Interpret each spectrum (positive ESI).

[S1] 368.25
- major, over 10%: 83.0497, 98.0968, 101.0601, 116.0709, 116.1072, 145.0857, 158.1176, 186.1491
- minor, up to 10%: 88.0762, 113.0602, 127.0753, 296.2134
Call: Fragments with one fitting formula: 116.1072 C6H14NO+, 101.0601 C5H9O2+, 83.0497 C5H7O+. No confident formula. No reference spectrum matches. Retention 196 s.

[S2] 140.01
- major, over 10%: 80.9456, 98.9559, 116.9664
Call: Reads as inorganic or metal-containing ion. Retention 192 s.

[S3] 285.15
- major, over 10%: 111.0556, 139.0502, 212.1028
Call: No confident formula. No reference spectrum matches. Retention 196 s.

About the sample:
Acquired on: Q Exactive
Study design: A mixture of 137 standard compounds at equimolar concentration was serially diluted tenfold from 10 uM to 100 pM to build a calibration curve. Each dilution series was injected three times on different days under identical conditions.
This injection: method: Q Exactive; material: mixture of 137 standard compounds; dose: 10 uM; run type: standard
Data set: 137 Standarts QE No Background
Keywords: Calibration Curve, 137 Standards
